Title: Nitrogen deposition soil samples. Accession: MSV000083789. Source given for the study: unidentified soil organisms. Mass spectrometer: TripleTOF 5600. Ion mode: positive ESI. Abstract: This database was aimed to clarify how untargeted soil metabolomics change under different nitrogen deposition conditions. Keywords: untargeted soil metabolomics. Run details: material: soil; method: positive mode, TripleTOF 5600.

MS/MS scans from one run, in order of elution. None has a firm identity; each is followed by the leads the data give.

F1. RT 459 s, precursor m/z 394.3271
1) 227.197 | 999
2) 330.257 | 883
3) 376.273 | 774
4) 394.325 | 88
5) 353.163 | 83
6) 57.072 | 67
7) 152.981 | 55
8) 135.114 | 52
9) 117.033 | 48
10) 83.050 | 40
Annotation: Ion formula probably C22H45NNaO3+. Another ion of the same compound would help confirm this. Some main peaks are unassigned, so the spectrum may be mixed.

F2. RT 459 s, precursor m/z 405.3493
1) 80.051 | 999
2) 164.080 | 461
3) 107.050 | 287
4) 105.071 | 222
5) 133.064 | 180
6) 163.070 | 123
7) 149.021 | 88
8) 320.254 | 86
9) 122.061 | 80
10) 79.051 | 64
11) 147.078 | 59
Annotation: Ion formula probably C25H45N2O2+. This scan alone may not settle the call. Confidence 0.77.
Peaks: 122.061: C7H8NO+; 107.050: C7H7O+; 105.071: C8H9+; 80.051: C5H6N+

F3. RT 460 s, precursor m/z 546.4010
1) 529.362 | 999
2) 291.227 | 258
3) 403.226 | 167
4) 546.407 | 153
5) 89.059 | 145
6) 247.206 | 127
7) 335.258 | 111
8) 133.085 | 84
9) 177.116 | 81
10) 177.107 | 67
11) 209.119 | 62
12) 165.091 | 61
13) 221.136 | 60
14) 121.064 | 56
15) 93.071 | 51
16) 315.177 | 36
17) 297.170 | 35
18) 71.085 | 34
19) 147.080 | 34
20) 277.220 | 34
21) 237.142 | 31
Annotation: Composition C29H56NO8+; not identified further. This scan alone may not settle the call.
